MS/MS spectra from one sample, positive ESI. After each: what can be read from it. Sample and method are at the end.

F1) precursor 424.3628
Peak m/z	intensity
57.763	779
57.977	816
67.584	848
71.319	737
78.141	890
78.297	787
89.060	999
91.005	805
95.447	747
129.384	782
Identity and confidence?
Ion formula probably C22H50NO6+. This scan alone may not settle the call. Much of the strong signal is not assigned to this ion. Retention 3.4 min. Energy setting: 50.

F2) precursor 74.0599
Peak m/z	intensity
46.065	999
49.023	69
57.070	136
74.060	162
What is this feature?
C3H8NO+; most likely C3H7NO as [M+H]+. No structure assigned. Estimated probability 0.83. The spectrum may be mixed. Retention 3.4 min. Energy setting: 50.
Peak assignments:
- m/z 46.065 C2H8N+ loss of CO
- m/z 74.060 C3H8NO+ (precursor)
Structure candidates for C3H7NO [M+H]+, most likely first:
- 0.38 Dimethylformamide, CN(C)C=O
- 0.09 N-Methylacetamide, CNC(C)=O
- 0.08 2-methyloxiran-2-amine, CC1(N)CO1
- 0.45 other

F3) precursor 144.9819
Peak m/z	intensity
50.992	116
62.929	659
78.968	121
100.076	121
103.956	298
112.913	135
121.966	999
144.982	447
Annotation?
Reads as inorganic or metal-containing ion. This scan alone may not settle the call. Estimated probability 0.78. Retention 3.4 min. Energy setting: 50.

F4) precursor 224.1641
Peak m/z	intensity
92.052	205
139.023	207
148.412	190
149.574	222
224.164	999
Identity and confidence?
Ion formula probably C13H22NO2+. This scan alone may not settle the call. Retention 3.5 min. Energy setting: 50.

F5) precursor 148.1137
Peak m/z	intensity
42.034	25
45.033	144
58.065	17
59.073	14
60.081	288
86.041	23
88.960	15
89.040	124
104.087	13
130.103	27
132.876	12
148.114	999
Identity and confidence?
Neutral losses: C3H9N to 89.040. Low-mass fragments fit 60.081 C3H10N+, 58.065 C3H8N+, 42.034 C2H4N+. Retention 3.5 min. Energy setting: 50.

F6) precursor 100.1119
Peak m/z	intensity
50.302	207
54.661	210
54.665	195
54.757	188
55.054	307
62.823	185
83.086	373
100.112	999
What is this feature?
Composition C6H14N+; not identified further. Retention 3.5 min. Energy setting: 50.

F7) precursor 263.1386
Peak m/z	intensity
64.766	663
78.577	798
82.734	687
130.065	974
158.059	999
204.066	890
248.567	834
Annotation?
Composition C14H19N2O3+; not identified further. Much of the strong signal is not assigned to this ion. Retention 3.6 min. Energy setting: 50.

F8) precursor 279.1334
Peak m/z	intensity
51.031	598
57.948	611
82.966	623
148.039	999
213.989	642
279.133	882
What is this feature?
Ion formula probably C14H19N2O4+. This scan alone may not settle the call. Retention 3.7 min. Energy setting: 50.

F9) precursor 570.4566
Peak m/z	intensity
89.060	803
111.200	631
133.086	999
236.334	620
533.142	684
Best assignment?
Ion formula probably C29H64NO9+. Much of the strong signal is not assigned to this ion. Retention 3.7 min. Energy setting: 50.

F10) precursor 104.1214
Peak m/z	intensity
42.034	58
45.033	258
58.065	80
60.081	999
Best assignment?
No confident match or formula. The spectrum may be mixed. Retention 3.7 min. Energy setting: 50.

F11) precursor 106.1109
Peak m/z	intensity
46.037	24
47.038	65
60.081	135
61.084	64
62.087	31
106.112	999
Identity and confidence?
Neutral losses: C3H9N to 47.038. Low-mass fragments fit 60.081 C3H10N+. Retention 3.7 min. Energy setting: 50.

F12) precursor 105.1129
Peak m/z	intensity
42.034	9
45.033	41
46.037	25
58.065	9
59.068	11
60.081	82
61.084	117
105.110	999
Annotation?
Low-mass fragments fit 60.081 C3H10N+, 58.065 C3H8N+. Retention 3.7 min. Energy setting: 50.

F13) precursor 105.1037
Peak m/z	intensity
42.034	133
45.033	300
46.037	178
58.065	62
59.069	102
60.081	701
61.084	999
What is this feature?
Low-mass fragments fit 60.081 C3H10N+, 58.065 C3H8N+, 45.033 C2H5O+. The spectrum may be mixed. Retention 3.7 min. Energy setting: 50.

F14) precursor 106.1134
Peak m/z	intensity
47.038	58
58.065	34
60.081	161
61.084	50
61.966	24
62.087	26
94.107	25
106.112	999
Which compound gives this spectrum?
[M]+ of C5H14NO, probably Choline, C[N+](C)(C)CCO. Class: Organonitrogen compounds. What was isolated is the M+2 isotope of that ion. Estimated probability 0.82. Retention 3.7 min. Energy setting: 50.

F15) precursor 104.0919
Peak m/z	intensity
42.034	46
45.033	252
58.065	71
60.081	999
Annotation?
Not annotated. The spectrum may be mixed. Retention 3.7 min. Energy setting: 50.

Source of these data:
Species: Homo sapiens (uninfected)
Instrument: Thermo Orbitrap Exploris 240
Run details: material: red blood cells; health: uninfected; treatment: vehicle (DMSO); time: 12 h; chromatography: HILIC; Atlantis Premier BEH Z-HILIC (100 x 2.1mm, 1.7um)
Dataset: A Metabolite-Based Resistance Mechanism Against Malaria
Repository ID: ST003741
